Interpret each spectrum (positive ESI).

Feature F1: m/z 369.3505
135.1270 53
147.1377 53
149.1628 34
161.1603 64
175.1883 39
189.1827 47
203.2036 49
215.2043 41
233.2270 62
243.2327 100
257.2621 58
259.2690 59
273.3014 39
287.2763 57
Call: The ion is C27H45+. A better scan would help confirm this. Much of the strong signal is not assigned to this ion. Elutes at 1679 s.

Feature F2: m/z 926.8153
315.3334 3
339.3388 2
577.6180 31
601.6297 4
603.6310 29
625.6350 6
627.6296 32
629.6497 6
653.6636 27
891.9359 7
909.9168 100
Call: Tentative composition C59H108NO6+. Elutes at 1679 s.

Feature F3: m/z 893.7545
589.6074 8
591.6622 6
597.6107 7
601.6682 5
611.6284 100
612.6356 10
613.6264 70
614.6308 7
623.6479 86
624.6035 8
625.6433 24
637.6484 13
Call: The ion is C56H102NaO6+. Likely class: Glycerolipids. A better scan would help confirm this. Estimated probability 0.94. Elutes at 1682 s.
Peak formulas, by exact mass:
- m/z 637.6484 C42H85O3+

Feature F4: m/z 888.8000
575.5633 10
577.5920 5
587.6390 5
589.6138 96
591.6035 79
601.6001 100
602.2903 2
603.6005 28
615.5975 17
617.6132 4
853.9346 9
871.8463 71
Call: The ion is C56H106NO6+. A better scan would help confirm this. Elutes at 1686 s.

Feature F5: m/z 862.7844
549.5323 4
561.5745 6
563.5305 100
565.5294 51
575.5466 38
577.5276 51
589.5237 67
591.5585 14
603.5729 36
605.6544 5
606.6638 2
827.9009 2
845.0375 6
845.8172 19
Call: Tentative composition C54H104NO6+. A better scan would help confirm this. Elutes at 1686 s.

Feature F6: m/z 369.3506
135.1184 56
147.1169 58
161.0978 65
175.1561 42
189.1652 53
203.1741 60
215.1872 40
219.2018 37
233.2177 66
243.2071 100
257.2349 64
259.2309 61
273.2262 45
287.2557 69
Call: Tentative composition C27H45+. A better scan would help confirm this. Much of the strong signal is not assigned to this ion. Elutes at 1688 s.

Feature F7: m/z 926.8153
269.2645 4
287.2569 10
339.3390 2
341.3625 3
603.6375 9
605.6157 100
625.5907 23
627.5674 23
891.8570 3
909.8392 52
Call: The ion is C59H108NO6+. A better scan would help confirm this. Elutes at 1688 s.

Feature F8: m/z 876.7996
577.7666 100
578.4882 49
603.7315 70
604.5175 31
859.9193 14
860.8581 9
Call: The ion is C55H106NO6+. A better scan would help confirm this. Elutes at 1688 s.

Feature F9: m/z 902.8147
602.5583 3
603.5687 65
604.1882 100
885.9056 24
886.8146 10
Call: Tentative composition C57H108NO6+. Much of the strong signal is not assigned to this ion. Elutes at 1689 s.

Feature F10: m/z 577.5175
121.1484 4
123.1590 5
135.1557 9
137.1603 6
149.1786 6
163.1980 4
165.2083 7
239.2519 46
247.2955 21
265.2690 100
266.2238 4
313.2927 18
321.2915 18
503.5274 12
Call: The ion is C37H69O4+. A better scan would help confirm this. Elutes at 1690 s.

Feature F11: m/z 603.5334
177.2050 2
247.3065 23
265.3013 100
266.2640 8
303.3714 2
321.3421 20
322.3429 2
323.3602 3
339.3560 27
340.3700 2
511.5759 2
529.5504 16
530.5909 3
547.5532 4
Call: Tentative composition C39H71O4+. A better scan would help confirm this. Elutes at 1691 s.

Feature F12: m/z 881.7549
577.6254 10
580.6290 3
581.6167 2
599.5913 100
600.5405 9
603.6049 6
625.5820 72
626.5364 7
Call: The ion is C55H102NaO6+. A better scan would help confirm this. Elutes at 1691 s.

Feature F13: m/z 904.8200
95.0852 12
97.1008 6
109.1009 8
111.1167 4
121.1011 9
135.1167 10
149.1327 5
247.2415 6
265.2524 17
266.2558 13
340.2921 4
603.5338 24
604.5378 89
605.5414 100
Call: The ion is C57H108NO6+. What was isolated is the M+2 isotope of that ion. Elutes at 1692 s.

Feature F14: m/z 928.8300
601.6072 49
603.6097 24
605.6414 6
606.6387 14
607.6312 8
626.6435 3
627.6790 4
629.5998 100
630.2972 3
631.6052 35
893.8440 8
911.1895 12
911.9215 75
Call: The ion is C59H110NO6+. A better scan would help confirm this. Elutes at 1694 s.

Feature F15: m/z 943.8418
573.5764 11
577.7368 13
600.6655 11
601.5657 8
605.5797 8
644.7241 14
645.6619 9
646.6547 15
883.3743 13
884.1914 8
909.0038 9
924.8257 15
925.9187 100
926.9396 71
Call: Tentative composition C59H111N2O6+. Another ion of the same compound would help confirm this. Elutes at 1695 s.

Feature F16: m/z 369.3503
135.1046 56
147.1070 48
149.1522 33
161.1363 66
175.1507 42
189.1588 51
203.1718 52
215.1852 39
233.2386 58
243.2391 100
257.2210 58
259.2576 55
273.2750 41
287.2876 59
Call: The ion is C27H45+. A better scan would help confirm this. Much of the strong signal is not assigned to this ion. Elutes at 1699 s.

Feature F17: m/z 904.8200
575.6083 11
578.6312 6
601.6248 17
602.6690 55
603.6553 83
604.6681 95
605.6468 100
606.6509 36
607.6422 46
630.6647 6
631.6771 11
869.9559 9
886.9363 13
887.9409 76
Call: Tentative composition C57H108NO6+. What was isolated is the M+2 isotope of that ion. Elutes at 1703 s.

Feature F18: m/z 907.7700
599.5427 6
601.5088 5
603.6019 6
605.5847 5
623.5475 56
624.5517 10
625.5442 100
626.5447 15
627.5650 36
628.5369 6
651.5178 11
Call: The ion is C57H104NaO6+. A better scan would help confirm this. Elutes at 1704 s.

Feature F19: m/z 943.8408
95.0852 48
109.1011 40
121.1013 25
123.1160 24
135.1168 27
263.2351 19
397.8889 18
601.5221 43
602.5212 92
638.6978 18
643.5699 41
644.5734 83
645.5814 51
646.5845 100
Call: Tentative composition C59H111N2O6+. Another ion of the same compound would help confirm this. Estimated probability 0.80. Elutes at 1705 s.
Peak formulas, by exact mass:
- m/z 95.0852 C7H11+
- m/z 109.1011 C8H13+
- m/z 121.1013 C9H13+
- m/z 123.1160 C9H15+
- m/z 135.1168 C10H15+
- m/z 644.5734 C42H76O4+•
- m/z 645.5814 C42H77O4+

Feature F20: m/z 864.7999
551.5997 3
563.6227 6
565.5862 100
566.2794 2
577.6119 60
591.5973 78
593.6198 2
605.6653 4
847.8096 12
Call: The ion is C54H106NO6+. A better scan would help confirm this. Elutes at 1706 s.

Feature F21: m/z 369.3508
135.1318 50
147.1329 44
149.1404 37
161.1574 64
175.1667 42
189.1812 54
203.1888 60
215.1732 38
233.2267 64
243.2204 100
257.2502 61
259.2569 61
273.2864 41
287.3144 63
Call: The ion is C27H45+. A better scan would help confirm this. Much of the strong signal is not assigned to this ion. Elutes at 1707 s.

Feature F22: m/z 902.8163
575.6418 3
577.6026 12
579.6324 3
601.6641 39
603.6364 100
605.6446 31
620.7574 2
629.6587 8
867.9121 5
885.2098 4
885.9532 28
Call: Tentative composition C57H108NO6+. Elutes at 1707 s.

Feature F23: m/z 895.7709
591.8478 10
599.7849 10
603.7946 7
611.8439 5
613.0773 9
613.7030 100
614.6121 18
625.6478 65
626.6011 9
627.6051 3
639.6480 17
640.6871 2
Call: The ion is C56H104NaO6+. A better scan would help confirm this. Elutes at 1708 s.

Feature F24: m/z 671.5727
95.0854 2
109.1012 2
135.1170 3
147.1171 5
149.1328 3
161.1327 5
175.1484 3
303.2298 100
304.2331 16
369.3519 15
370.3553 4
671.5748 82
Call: A weak lead: CE 18:2, C45H76O2, [M+Na]+. Estimated probability 0.57. Elutes at 1709 s.
Peak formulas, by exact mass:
- m/z 147.1171 C11H15+
- m/z 161.1327 C12H17+
- m/z 303.2298 C18H32NaO2+
- m/z 369.3519 C27H45+
- m/z 671.5748 C45H76NaO2+ precursor

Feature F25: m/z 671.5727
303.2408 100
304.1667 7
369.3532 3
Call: The ion is C45H76NaO2+. A better scan would help confirm this. Much of the strong signal is not assigned to this ion. Elutes at 1709 s.

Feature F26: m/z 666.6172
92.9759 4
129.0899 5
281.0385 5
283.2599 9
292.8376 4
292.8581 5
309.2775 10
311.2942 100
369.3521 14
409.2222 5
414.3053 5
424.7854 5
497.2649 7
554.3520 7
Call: Likely the lipid CE 18:2 (C45H76O2, [M+NH4]+). A better scan would help confirm this. Estimated probability 0.89. Elutes at 1710 s.
Peak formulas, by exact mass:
- m/z 129.0899 C7H13O2+
- m/z 309.2775 C20H37O2+
- m/z 311.2942 C20H39O2+
- m/z 369.3521 C27H45+

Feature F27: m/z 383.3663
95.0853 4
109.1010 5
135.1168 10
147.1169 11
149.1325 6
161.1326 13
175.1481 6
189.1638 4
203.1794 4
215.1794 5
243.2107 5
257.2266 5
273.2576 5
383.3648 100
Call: The ion is C28H47+. Likely class: Steroids and steroid derivatives. Estimated probability 1.00. Elutes at 1710 s.
Candidates, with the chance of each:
- Campesterol, CC(C)C(C)CCC(C)C1CCC2C3CC=C4CC(O)CCC4(C)C3CCC12C as [M+H-H2O]+: 30%
- 6alpha-hydroxycampestanol, CC(C)C(C)CCC(C)C1CCC2C3CC(O)C4CC(O)CCC4(C)C3CCC12C as [M+H-2H2O]+: 4%
- none of these: 66%
Peak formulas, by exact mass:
- m/z 95.0853 C7H11+
- m/z 109.1010 C8H13+
- m/z 135.1168 C10H15+
- m/z 147.1169 C11H15+
- m/z 149.1325 C11H17+
- m/z 161.1326 C12H17+
- m/z 175.1481 C13H19+
- m/z 189.1638 C14H21+
- m/z 203.1794 C15H23+
- m/z 215.1794 C16H23+
- m/z 243.2107 C18H27+
- m/z 257.2266 C19H29+
- m/z 273.2576 C20H33+
- m/z 383.3648 C28H47+ precursor

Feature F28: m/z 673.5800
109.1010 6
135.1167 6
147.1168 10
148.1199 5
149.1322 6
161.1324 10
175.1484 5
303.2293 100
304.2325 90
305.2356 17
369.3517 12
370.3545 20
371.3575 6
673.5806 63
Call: Tentative composition C45H76NaO2+. What was isolated is the M+2 isotope of that ion. Elutes at 1712 s.

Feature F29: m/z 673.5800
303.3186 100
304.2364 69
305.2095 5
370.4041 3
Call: The ion is C45H76NaO2+. What was isolated is the M+2 isotope of that ion. Elutes at 1713 s.

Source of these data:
Species: Homo sapiens
Acquired on: LTQ Velos ETD
Sample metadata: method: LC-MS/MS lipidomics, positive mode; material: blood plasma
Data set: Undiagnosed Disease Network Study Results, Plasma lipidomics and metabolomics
